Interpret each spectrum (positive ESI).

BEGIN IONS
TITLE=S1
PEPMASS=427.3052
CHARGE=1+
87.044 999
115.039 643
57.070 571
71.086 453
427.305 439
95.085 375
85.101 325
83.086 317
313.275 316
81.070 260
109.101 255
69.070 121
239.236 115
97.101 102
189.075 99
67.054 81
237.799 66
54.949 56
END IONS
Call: Tentative composition C24H43O6+. It comes off at 7.9 min.
Peak assignments: m/z 427.305 C24H43O6+ (precursor); m/z 313.275 C19H37O3+; m/z 239.236 C16H31O+; m/z 189.075 C8H13O5+; m/z 115.039 C5H7O3+; m/z 109.101 C8H13+; m/z 97.101 C7H13+; m/z 95.085 C7H11+; m/z 87.044 C4H7O2+; m/z 85.101 C6H13+; m/z 83.086 C6H11+; m/z 81.070 C6H9+; m/z 71.086 C5H11+; m/z 69.070 C5H9+; m/z 67.054 C5H7+; m/z 57.070 C4H9+

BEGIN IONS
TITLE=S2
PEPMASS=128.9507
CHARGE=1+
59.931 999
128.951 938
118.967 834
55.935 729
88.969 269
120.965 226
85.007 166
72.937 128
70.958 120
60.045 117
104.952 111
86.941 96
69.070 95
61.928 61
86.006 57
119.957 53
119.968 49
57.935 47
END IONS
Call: Likely inorganic or metal-containing ion. (p = 0.80). It comes off at 7.8 min.

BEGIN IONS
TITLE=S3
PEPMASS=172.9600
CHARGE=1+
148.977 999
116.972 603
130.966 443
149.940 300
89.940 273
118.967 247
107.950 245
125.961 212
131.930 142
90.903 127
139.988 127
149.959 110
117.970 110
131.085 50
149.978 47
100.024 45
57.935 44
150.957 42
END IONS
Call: Likely inorganic or metal-containing ion. (p = 0.80). It comes off at 7.6 min.

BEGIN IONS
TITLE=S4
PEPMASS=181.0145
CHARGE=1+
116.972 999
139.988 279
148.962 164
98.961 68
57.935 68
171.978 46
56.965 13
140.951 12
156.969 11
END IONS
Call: Likely inorganic or metal-containing ion. (p = 0.80). It comes off at 7.7 min.

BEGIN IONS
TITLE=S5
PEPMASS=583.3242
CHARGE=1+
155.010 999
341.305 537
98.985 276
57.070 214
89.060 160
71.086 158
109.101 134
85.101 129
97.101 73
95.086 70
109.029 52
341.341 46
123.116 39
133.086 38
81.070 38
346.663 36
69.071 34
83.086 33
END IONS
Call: Probably LPI 18:0, C27H53O12P, as [M+H-H2O]+. (p = 0.81). It comes off at 7.8 min.
Peak assignments: m/z 341.341 C22H45O2+; m/z 341.305 C21H41O3+; m/z 155.010 C3H8O5P+; m/z 109.101 C8H13+; m/z 109.029 C6H5O2+; m/z 98.985 H4O4P+; m/z 97.101 C7H13+; m/z 95.086 C7H11+; m/z 89.060 C4H9O2+; m/z 85.101 C6H13+; m/z 71.086 C5H11+; m/z 57.070 C4H9+

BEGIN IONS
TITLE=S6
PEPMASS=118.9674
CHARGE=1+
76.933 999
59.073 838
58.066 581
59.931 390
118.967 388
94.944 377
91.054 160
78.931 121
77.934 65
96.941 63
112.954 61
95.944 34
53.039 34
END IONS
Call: Likely inorganic or metal-containing ion. (p = 0.80). It comes off at 7.6 min.

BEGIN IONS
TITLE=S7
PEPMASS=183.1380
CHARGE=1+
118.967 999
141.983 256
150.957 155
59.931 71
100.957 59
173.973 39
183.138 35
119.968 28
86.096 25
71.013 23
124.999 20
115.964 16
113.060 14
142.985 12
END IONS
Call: Ion formula C11H19O2+; adduct and structure open. This scan alone may not settle the call. Much of the strong signal is not assigned to this ion. It comes off at 7.9 min.

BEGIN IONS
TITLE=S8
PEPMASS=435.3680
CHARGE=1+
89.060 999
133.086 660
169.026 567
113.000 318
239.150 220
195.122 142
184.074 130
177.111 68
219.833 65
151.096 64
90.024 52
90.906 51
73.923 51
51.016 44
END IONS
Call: Likely CCCCCCCCCCCCCCOCCOCCOCCOCCOCCO or a close isomer (C24H50O6, [M+H]+). Likely class: Organooxygen compounds. (p = 0.70). It comes off at 7.8 min.
Peak assignments: m/z 239.150 C10H23O6+; m/z 195.122 C8H19O5+; m/z 151.096 C6H15O4+
Candidates for C24H50O6 [M+H]+, with the chance of each: CCCCCCCCCCCCCCOCCOCCOCCOCCOCCO (70%); something else (30%)

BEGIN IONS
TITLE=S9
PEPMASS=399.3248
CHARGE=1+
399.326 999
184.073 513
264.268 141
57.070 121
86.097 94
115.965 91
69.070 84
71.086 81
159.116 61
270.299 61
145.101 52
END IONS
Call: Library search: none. No confident formula. Small ions: 159.116 C12H15+, 145.101 C11H13+, 86.097 C5H12N+, 71.086 C5H11+, 69.070 C5H9+, 57.070 C4H9+. It comes off at 7.9 min.

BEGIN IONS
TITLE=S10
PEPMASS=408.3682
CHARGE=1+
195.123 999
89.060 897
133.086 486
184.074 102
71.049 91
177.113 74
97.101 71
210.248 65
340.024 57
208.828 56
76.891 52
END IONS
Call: [M+NH4]+ of C22H46O5; a weak lead is 2-[2-[2-(2-tetradecoxyethoxy)ethoxy]ethoxy]ethanol, CCCCCCCCCCCCCCOCCOCCOCCOCCO or something close to it. Likely class: Organooxygen compounds. (p = 0.62). It comes off at 7.8 min.
Peak assignments: m/z 195.123 C8H19O5+; m/z 97.101 C7H13+; m/z 71.049 C4H7O+
Candidates for C22H46O5 [M+NH4]+, with the chance of each: 2-[2-[2-(2-tetradecoxyethoxy)ethoxy]ethoxy]ethanol, CCCCCCCCCCCCCCOCCOCCOCCOCCO (62%); something else (38%)

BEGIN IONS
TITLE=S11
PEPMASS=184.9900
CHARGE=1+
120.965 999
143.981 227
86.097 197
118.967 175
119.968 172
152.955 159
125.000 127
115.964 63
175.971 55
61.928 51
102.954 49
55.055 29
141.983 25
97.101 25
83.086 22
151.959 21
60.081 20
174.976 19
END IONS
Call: Likely inorganic or metal-containing ion. (p = 0.80). It comes off at 7.9 min.

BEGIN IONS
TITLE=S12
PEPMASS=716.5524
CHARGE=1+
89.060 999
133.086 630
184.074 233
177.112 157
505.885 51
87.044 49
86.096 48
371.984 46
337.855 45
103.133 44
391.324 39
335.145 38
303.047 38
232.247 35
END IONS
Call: [M+NH4]+ of C36H74O12; a weak lead is CCCCCCCCCCCCCCOCCOCCOCCOCCOCCOCCOCCOCCOCCOCCOCCO or something close to it. Likely class: Organooxygen compounds. (p = 0.62). It comes off at 7.6 min.
Peak assignments: m/z 184.074 C9H12O4+•; m/z 177.112 C8H17O4+; m/z 133.086 C6H13O3+; m/z 89.060 C4H9O2+; m/z 87.044 C4H7O2+
Candidates for C36H74O12 [M+NH4]+, with the chance of each: CCCCCCCCCCCCCCOCCOCCOCCOCCOCCOCCOCCOCCOCCOCCOCCO (62%); something else (38%)

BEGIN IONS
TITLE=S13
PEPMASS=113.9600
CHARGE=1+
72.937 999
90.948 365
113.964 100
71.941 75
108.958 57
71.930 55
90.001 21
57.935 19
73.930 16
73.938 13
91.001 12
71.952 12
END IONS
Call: Likely inorganic or metal-containing ion. (p = 0.80). It comes off at 7.8 min.

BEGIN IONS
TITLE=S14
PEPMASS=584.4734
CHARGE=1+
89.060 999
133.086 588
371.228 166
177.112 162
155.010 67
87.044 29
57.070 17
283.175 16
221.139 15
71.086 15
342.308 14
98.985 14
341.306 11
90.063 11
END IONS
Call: [M+NH4]+ of C30H62O9; a weak lead is CCCCCCCCCCCCCCOCCOCCOCCOCCOCCOCCOCCOCCO or something close to it. Likely class: Organooxygen compounds. (p = 0.60). It comes off at 7.7 min.
Peak assignments: m/z 371.228 C16H35O9+; m/z 177.112 C8H17O4+; m/z 133.086 C6H13O3+; m/z 89.060 C4H9O2+
Candidates for C30H62O9 [M+NH4]+, with the chance of each: CCCCCCCCCCCCCCOCCOCCOCCOCCOCCOCCOCCOCCO (60%); something else (40%)

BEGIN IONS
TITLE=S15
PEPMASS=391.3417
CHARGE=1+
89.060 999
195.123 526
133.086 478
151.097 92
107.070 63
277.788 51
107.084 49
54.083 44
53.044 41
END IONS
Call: Likely 2-[2-[2-(2-tetradecoxyethoxy)ethoxy]ethoxy]ethanol, CCCCCCCCCCCCCCOCCOCCOCCOCCO or a close isomer (C22H46O5, [M+H]+). Likely class: Organooxygen compounds. (p = 0.72). It comes off at 7.8 min.
Peak assignments: m/z 195.123 C8H19O5+; m/z 151.097 C6H15O4+; m/z 107.070 C4H11O3+
Candidates for C22H46O5 [M+H]+, with the chance of each: 2-[2-[2-(2-tetradecoxyethoxy)ethoxy]ethoxy]ethanol, CCCCCCCCCCCCCCOCCOCCOCCOCCO (72%); something else (28%)

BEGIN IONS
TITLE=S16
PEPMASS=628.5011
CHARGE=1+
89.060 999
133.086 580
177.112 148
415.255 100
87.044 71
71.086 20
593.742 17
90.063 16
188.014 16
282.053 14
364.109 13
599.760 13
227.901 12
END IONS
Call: [M+NH4]+ of C32H66O10; a weak lead is CCCCCCCCCCCCCCOCCOCCOCCOCCOCCOCCOCCOCCOCCO or something close to it. Likely class: Organooxygen compounds. (p = 0.66). It comes off at 7.7 min.
Peak assignments: m/z 415.255 C18H39O10+; m/z 177.112 C8H17O4+; m/z 133.086 C6H13O3+; m/z 89.060 C4H9O2+; m/z 87.044 C4H7O2+
Candidates for C32H66O10 [M+NH4]+, with the chance of each: CCCCCCCCCCCCCCOCCOCCOCCOCCOCCOCCOCCOCCOCCO (66%); something else (34%)

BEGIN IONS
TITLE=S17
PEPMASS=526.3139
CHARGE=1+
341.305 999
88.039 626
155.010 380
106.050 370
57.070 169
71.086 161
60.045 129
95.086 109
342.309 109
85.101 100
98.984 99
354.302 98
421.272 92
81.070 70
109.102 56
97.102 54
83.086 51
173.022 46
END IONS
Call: Tentatively the lipid LPS 18:0 (C24H48NO9P, [M+H]+). (p = 0.70). It comes off at 7.7 min.
Peak assignments: m/z 421.272 C21H42O6P+; m/z 354.302 C21H40NO3+; m/z 341.305 C21H41O3+; m/z 173.022 C3H10O6P+; m/z 155.010 C3H8O5P+; m/z 109.102 C8H13+; m/z 106.050 C3H8NO3+; m/z 98.984 H4O4P+; m/z 97.102 C7H13+; m/z 95.086 C7H11+; m/z 88.039 C3H6NO2+; m/z 85.101 C6H13+; m/z 83.086 C6H11+; m/z 81.070 C6H9+; m/z 71.086 C5H11+; m/z 60.045 C2H6NO+; m/z 57.070 C4H9+

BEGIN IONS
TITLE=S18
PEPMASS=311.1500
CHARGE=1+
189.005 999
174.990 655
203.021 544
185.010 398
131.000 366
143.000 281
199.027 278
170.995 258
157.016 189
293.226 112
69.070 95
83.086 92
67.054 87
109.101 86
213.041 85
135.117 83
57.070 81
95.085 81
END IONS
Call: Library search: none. No confident formula. Small ions: 135.117 C10H15+, 109.101 C8H13+, 95.085 C7H11+, 83.086 C6H11+, 69.070 C5H9+, 67.054 C5H7+, 57.070 C4H9+. It comes off at 7.7 min.

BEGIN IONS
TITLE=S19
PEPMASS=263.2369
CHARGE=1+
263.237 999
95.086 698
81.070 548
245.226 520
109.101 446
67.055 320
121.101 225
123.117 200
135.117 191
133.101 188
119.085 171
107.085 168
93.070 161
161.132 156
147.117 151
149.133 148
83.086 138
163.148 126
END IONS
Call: Ion formula C18H31O+; adduct and structure open. Likely class: Fatty Acyls. (p = 1.00). It comes off at 7.9 min.
Peak assignments: m/z 263.237 C18H31O+ (precursor); m/z 245.226 C18H29+; m/z 163.148 C12H19+; m/z 161.132 C12H17+; m/z 149.133 C11H17+; m/z 147.117 C11H15+; m/z 135.117 C10H15+; m/z 133.101 C10H13+; m/z 123.117 C9H15+; m/z 121.101 C9H13+; m/z 119.085 C9H11+; m/z 109.101 C8H13+; m/z 107.085 C8H11+; m/z 95.086 C7H11+; m/z 93.070 C7H9+; m/z 83.086 C6H11+; m/z 81.070 C6H9+; m/z 67.055 C5H7+

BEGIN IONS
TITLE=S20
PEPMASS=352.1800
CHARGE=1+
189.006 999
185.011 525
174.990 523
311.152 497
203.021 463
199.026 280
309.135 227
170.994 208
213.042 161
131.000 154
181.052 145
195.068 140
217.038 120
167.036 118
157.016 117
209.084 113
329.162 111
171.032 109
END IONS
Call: Likely metal adduct ion. (p = 0.76). It comes off at 7.7 min.

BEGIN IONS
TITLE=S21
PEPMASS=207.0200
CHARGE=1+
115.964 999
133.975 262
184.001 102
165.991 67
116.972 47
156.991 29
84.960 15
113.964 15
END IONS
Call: Likely inorganic or metal-containing ion. This scan alone may not settle the call. (p = 0.78). It comes off at 7.7 min.

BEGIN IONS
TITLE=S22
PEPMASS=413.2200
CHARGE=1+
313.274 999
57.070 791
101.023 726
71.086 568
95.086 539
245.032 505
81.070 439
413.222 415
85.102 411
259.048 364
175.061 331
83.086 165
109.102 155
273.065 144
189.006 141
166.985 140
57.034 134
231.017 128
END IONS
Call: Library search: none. No confident formula. Small ions: 109.102 C8H13+, 101.023 C4H5O3+, 95.086 C7H11+, 85.102 C6H13+, 83.086 C6H11+, 81.070 C6H9+, 71.086 C5H11+, 57.070 C4H9+, 57.034 C3H5O+. It comes off at 7.8 min.

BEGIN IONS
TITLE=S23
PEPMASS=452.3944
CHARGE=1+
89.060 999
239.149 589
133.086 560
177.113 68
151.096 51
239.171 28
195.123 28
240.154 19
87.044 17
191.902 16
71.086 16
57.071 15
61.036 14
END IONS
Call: Likely CCCCCCCCCCCCCCOCCOCCOCCOCCOCCO or a close isomer (C24H50O6, [M+NH4]+). Likely class: Organooxygen compounds. (p = 0.75). It comes off at 7.8 min.
Peak assignments: m/z 239.149 C10H23O6+; m/z 151.096 C6H15O4+
Candidates for C24H50O6 [M+NH4]+, with the chance of each: CCCCCCCCCCCCCCOCCOCCOCCOCCOCCO (75%); something else (25%)

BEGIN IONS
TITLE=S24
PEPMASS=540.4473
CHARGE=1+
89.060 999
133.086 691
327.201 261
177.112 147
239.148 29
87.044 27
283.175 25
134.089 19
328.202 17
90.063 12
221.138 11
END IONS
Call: [M+NH4]+ of C28H58O8; a weak lead is CCCCCCCCCCCCCCOCCOCCOCCOCCOCCOCCOCCO or something close to it. Likely class: Organooxygen compounds. (p = 0.61). It comes off at 7.7 min.
Peak assignments: m/z 327.201 C14H31O8+
Candidates for C28H58O8 [M+NH4]+, with the chance of each: CCCCCCCCCCCCCCOCCOCCOCCOCCOCCOCCOCCO (61%); something else (39%)

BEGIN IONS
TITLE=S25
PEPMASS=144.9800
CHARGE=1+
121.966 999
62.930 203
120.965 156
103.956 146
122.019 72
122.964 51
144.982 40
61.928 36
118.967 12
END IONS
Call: Likely inorganic or metal-containing ion. (p = 0.80). It comes off at 7.6 min.

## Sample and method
Organism: Mus musculus
MS platform: Q Exactive
Material: ovary
Sex: female
Method: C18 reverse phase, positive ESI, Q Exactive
Extract: methanol-water (1:1)
Data set: ABX 3D Mouse Plates 17-21
